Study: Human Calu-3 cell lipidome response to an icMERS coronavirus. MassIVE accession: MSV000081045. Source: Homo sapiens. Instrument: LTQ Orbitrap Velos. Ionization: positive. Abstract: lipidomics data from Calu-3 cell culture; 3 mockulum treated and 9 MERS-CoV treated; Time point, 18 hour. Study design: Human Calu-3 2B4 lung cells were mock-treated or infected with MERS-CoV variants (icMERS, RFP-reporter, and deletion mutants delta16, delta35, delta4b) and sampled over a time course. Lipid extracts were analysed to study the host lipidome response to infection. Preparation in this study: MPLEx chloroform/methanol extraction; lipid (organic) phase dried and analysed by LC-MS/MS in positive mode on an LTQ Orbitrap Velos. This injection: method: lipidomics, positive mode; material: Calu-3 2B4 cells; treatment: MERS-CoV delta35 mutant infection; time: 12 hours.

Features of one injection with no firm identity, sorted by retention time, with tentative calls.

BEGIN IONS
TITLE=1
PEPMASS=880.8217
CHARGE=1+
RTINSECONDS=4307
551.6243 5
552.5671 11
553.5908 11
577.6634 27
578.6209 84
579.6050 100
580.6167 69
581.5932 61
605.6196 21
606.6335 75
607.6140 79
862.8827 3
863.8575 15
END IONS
Best ion formula, uncertain: C55H108NO6+. The selected precursor is its M+2 isotope peak. Estimated probability 0.58.

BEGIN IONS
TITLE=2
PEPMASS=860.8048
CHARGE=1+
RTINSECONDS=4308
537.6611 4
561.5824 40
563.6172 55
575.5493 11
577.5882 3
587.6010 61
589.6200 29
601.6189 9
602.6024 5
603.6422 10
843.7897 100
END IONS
Best ion formula, uncertain: C55H106NO5+. A better scan would help confirm this.

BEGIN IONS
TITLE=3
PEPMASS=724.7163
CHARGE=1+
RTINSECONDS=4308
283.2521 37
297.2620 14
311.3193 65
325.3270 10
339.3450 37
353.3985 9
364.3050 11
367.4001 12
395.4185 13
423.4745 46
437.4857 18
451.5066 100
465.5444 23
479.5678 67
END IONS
Best ion formula, uncertain: C46H94NO4+. A better scan would help confirm this.

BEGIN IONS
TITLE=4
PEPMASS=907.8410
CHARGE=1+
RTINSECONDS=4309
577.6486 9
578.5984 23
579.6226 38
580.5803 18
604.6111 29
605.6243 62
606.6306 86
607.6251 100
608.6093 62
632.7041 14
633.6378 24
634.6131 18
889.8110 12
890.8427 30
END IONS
Best ion formula, uncertain: C56H111N2O6+. This ion alone may not settle the call. Estimated probability 0.75.

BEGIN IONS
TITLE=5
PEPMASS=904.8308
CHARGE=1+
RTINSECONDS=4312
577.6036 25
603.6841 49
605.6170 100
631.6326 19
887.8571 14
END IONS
Best ion formula, uncertain: C57H110NO6+. Much of the strong signal is not assigned to this ion.

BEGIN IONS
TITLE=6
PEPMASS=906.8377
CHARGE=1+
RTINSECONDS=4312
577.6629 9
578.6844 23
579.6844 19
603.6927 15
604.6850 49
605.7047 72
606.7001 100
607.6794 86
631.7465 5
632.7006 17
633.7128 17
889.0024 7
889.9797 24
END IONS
Composition C57H110NO6+; not identified further. The selected precursor is its M+2 isotope peak.

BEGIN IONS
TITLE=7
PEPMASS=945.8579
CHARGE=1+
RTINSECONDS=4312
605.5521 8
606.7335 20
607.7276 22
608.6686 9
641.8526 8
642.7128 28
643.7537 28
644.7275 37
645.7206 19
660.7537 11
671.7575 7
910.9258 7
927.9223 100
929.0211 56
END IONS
Best ion formula, uncertain: C59H113N2O6+. This ion alone may not settle the call.

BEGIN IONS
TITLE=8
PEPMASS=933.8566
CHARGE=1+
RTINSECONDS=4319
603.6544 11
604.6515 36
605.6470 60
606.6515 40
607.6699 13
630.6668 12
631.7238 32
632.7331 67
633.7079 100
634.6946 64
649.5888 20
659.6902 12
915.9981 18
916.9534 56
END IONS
Best ion formula, uncertain: C58H113N2O6+. A better scan would help confirm this.

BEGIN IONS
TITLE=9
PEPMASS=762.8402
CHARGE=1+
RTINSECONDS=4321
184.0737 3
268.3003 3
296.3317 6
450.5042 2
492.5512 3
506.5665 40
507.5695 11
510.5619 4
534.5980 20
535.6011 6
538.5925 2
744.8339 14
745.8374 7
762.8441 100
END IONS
Peaks explained: 744.8339 C52H106N+, 534.5980 C37H76N+, 510.5619 C34H72NO+, 506.5665 C35H72N+, 296.3317 C20H42N+, 268.3003 C18H38N+. Tentatively hexadecyl-hydroxy-dioctadecylazanium, CCCCCCCCCCCCCCCCCC[N+](O)(CCCCCCCCCCCCCCCC)CCCCCCCCCCCCCCCCCC or a related isomer (C52H108NO, [M]+). Estimated probability 0.68.
Ranked candidates for C52H108NO [M]+: hexadecyl-hydroxy-dioctadecylazanium, CCCCCCCCCCCCCCCCCC[N+](O)(CCCCCCCCCCCCCCCC)CCCCCCCCCCCCCCCCCC: 0.68; other: 0.32

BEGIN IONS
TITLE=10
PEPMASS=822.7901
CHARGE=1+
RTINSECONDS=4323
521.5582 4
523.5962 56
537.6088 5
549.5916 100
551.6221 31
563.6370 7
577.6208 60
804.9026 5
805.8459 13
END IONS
Best ion formula, uncertain: C52H104NO5+. A better scan would help confirm this.

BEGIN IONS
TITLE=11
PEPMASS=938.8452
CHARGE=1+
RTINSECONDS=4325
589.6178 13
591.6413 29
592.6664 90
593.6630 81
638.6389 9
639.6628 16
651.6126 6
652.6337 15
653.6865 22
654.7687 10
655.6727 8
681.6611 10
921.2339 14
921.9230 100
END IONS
Best ion formula, uncertain: C61H110NO5+. The selected precursor is its M+2 isotope peak.

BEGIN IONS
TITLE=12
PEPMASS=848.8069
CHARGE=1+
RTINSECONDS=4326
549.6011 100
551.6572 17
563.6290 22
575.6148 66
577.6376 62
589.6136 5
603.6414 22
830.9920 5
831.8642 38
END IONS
Best ion formula, uncertain: C54H106NO5+. A better scan would help confirm this.

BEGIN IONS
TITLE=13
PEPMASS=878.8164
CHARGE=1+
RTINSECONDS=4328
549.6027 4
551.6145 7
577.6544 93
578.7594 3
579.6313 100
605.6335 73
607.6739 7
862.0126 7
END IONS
Best ion formula, uncertain: C55H108NO6+. A better scan would help confirm this. Estimated probability 0.82.

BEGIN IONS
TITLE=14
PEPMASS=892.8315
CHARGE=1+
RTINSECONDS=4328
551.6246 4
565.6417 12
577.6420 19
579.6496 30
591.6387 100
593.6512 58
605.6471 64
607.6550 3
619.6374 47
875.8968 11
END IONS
Best ion formula, uncertain: C56H110NO6+.

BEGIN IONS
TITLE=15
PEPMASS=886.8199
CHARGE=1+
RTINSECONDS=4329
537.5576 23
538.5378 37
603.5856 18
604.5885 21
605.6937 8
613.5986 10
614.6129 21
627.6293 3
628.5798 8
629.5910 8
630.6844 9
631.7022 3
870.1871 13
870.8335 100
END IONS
Best ion formula, uncertain: C57H108NO5+. A better scan would help confirm this.

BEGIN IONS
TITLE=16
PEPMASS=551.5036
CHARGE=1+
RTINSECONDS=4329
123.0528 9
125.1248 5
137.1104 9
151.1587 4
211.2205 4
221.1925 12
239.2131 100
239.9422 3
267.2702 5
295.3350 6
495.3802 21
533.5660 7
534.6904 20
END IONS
Composition C35H67O4+; not identified further. A better scan would help confirm this.

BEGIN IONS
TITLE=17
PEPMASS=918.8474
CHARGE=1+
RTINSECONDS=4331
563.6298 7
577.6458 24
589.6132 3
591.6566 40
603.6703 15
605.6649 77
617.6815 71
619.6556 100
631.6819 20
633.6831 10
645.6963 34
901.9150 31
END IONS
Best ion formula, uncertain: C58H112NO6+.

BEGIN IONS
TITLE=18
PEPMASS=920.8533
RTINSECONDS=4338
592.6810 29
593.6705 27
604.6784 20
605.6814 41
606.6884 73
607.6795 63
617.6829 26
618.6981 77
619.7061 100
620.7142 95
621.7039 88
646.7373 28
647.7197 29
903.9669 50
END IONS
Best ion formula, uncertain: C58H112NO6+. The selected precursor is its M+2 isotope peak.

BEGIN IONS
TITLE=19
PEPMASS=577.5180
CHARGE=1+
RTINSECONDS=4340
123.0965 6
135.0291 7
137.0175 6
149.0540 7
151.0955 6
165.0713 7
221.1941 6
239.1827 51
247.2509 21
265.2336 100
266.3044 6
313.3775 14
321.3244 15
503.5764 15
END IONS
Composition C37H69O4+; not identified further. A better scan would help confirm this. Much of the strong signal is not assigned to this ion.

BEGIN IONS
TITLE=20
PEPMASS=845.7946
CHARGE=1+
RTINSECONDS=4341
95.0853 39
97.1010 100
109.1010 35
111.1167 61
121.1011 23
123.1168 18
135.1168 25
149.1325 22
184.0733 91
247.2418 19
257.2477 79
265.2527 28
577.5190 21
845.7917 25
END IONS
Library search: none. Formula: undetermined. Fragments with one fitting formula: 111.1167 C8H15+, 97.1010 C7H13+, 95.0853 C7H11+.

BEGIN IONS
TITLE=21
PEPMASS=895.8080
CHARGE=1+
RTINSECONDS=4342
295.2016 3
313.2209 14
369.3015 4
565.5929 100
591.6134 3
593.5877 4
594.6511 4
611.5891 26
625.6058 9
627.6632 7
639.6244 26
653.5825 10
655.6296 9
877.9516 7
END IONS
C59H107O5+; most likely C59H106O5 as [M+H]+. No structure assigned. A better scan would help confirm this. Estimated probability 0.88.

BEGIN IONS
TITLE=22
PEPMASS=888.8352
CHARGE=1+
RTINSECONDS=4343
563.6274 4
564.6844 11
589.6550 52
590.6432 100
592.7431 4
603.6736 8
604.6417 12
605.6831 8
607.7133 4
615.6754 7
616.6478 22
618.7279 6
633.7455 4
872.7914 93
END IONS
Best ion formula, uncertain: C57H110NO5+. A better scan would help confirm this.

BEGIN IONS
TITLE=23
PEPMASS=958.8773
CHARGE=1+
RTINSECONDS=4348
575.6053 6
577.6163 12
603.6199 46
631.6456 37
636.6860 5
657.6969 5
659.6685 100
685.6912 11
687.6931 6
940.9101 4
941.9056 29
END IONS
Best ion formula, uncertain: C61H116NO6+. A better scan would help confirm this.

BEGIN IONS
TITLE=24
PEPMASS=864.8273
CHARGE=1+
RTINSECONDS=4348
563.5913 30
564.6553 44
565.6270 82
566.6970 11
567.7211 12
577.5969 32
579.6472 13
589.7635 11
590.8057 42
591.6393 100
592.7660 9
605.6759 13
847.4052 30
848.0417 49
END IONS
Best ion formula, uncertain: C55H108NO5+. The selected precursor is its M+2 isotope peak.

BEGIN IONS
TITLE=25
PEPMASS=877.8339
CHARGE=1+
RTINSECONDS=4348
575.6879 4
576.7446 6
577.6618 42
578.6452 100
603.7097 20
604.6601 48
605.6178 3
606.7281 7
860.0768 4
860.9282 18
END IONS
Best ion formula, uncertain: C55H109N2O5+. This ion alone may not settle the call.

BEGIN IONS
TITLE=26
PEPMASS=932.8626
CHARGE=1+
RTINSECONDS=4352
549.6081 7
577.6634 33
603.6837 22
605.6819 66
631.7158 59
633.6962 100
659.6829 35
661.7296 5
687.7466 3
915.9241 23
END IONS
Best ion formula, uncertain: C59H114NO6+.

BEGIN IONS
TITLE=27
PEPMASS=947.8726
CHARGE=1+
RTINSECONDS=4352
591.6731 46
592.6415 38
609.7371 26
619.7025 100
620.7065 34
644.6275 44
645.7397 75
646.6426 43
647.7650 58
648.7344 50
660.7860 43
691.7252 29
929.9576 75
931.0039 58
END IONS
Best ion formula, uncertain: C59H115N2O6+. This ion alone may not settle the call.

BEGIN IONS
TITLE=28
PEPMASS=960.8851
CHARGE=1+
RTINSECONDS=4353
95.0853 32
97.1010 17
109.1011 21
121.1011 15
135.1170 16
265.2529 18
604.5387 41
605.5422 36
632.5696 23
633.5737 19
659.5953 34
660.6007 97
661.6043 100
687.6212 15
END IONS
Composition C61H116NO6+; not identified further. The selected precursor is its M+2 isotope peak.

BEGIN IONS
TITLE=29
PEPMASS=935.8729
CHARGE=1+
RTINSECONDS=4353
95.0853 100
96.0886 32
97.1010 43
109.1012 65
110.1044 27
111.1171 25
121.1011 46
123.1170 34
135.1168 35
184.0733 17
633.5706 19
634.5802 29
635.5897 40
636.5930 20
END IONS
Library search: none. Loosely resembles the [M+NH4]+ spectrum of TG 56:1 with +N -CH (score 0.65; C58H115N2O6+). Formula: undetermined. Fragments with one fitting formula: 121.1011 C9H13+, 109.1012 C8H13+, 95.0853 C7H11+.
